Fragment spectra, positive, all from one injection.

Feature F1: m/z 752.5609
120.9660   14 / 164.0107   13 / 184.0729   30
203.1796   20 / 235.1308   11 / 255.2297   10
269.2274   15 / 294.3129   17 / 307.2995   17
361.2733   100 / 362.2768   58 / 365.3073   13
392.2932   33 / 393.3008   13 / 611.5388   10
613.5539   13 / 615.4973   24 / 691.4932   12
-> Best ion formula, uncertain: C43H79NO7P+. Likely class: Glycerophospholipids. Estimated probability 0.83. Observed at 657 s.

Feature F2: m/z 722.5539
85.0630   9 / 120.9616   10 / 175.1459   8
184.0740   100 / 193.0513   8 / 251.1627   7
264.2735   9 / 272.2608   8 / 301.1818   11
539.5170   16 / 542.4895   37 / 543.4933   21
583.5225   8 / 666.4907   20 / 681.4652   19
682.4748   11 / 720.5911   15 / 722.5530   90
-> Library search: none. Formula: undetermined. Precursor loses C4H8 to 666.4907, C6H12O6 to 542.4895. Observed at 663 s.

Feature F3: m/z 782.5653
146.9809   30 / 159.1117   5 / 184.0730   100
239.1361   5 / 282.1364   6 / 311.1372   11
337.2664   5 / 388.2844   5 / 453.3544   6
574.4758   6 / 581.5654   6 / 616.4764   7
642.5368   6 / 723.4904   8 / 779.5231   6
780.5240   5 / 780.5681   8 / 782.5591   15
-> Fragment formulas: 723.4904 C41H72O8P+, 311.1372 C16H24O4P+. Probably PC 36:4, C44H80NO8P, as [M+H]+. Estimated probability 0.81. Observed at 674 s.

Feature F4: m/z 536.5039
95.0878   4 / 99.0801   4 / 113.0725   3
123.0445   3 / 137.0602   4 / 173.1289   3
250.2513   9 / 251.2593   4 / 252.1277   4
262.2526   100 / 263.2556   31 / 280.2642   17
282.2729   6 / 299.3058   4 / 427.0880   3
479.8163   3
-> Peaks explained: 280.2642 C18H34NO+, 262.2526 C18H32N+. Tentatively the lipid Cer 34:2;O2 (C34H65NO3, [M+H]+). Estimated probability 0.52. Observed at 685 s.

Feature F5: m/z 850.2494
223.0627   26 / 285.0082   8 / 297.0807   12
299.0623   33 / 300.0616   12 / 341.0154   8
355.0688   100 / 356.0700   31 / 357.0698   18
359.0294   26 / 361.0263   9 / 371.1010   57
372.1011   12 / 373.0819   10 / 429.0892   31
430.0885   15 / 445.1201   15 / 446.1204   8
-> Likely siloxane background ion. Estimated probability 0.95. Observed at 689 s.

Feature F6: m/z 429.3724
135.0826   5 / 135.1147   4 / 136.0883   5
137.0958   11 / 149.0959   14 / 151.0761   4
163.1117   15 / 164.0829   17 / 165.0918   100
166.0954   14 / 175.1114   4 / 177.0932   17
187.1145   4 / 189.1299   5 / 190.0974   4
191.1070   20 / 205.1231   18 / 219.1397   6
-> Fragments: 191.1070 C12H15O2+, 165.0918 C10H13O2+. Ion C29H49O2+, likely [M+H]+ of C29H48O2; structure open. Likely class: Prenol lipids. Estimated probability 0.72. Observed at 708 s.
Structure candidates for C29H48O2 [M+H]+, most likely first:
C=C(C)CCCC(C)CCCC(C)CCCC1(C)CCc2c(C)c(O)c(C)c(C)c2O1 (0.30)
C=C(C)C(CCC(C)CCCC(C)C)CCC1(C)CCc2c(C)c(O)c(C)c(C)c2O1 (0.03)
not listed (0.67)

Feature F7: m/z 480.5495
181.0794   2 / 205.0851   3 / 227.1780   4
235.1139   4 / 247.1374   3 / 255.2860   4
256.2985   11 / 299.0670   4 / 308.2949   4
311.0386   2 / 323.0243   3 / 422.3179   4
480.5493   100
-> Best ion formula, uncertain: C33H70N+. Observed at 708 s.

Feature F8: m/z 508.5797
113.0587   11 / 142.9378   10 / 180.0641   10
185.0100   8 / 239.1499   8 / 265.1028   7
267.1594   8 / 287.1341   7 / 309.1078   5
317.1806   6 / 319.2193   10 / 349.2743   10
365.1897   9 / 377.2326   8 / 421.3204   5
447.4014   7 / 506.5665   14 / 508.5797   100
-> Best ion formula, uncertain: C35H74N+. Observed at 741 s.

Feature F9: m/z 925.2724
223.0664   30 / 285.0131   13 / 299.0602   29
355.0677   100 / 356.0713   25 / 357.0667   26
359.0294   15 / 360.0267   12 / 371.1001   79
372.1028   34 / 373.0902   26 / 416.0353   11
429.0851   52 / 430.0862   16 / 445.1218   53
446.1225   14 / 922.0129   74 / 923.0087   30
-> Likely siloxane background ion. Estimated probability 0.95. Observed at 752 s.

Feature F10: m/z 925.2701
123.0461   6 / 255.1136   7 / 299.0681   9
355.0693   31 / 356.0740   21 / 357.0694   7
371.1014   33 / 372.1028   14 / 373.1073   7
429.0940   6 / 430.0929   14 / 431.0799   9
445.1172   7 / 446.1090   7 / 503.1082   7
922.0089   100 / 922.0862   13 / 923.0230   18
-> Likely siloxane background ion. This scan alone may not settle the call. Estimated probability 0.93. Observed at 757 s.

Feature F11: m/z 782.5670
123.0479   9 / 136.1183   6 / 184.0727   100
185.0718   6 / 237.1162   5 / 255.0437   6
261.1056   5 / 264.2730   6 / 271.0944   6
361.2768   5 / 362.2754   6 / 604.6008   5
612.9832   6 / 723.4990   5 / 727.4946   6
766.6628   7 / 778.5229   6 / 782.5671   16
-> Fragments: 723.4990 C41H72O8P+, 604.6008 C40H78NO2+. Tentatively the lipid PC 36:4 (C44H80NO8P, [M+H]+). Estimated probability 0.62. Observed at 769 s.

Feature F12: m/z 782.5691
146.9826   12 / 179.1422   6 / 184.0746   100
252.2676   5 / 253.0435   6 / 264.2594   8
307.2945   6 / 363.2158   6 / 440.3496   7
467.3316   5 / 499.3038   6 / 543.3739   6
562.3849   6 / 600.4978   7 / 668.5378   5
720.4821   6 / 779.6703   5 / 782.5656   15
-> Probably PC 36:4, C44H80NO8P, as [M+H]+. Estimated probability 0.75. Observed at 780 s.

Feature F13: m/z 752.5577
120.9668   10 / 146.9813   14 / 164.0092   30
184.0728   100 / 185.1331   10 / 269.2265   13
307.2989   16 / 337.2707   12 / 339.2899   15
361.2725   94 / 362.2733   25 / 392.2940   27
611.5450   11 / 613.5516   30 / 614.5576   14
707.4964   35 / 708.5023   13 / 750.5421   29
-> Best ion formula, uncertain: C43H79NO7P+. Estimated probability 0.90. Observed at 789 s.

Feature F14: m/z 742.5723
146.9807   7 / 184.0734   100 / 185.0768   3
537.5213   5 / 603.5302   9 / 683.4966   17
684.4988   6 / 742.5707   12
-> Probably PC O-34:3, C42H80NO7P, as [M+H]+. Estimated probability 0.77. Observed at 790 s.

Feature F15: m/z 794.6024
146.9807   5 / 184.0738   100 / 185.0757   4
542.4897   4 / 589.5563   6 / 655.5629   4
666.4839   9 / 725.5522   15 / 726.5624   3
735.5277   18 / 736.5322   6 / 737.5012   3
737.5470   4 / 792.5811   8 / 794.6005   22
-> Tentatively the lipid PC O-38:5 (C46H84NO7P, [M+H]+). This scan alone may not settle the call. Estimated probability 0.69. Observed at 790 s.

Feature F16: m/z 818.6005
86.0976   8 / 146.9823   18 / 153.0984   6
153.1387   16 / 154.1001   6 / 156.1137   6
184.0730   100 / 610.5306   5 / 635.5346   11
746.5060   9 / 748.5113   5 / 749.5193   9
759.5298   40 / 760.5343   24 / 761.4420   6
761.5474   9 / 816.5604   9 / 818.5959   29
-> Fragments: 759.5298 C45H76O7P+, 746.5060 C43H73NO7P+, 146.9823 C4H4O4P+. Ion C48H85NO7P+, likely [M+H]+ of C48H84NO7P; structure open. Likely class: Glycerophospholipids. Estimated probability 0.75. Observed at 792 s.

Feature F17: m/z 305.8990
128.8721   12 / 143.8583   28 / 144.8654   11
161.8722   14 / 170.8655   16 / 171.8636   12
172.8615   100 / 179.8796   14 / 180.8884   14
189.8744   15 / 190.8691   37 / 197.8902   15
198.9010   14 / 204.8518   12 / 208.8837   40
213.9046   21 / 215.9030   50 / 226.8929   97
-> Likely inorganic or metal-containing ion. Estimated probability 0.80. Observed at 798 s.

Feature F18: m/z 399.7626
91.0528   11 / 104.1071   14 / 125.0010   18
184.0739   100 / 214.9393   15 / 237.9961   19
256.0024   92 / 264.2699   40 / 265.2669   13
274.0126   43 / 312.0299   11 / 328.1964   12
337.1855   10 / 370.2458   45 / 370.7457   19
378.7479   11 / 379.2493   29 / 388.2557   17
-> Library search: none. Formula: undetermined. Low-mass fragments fit 104.1071 C5H14NO+. Observed at 798 s.

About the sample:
Species: Homo sapiens
Mass spectrometer: maXis
Extract: ethyl acetate and methanol
Material: sputum
Clinical group: cystic fibrosis
Method: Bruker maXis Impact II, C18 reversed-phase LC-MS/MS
Project: Longitudinal CF Sputum Samples
Tags: Cystic Fibrosis
Accession: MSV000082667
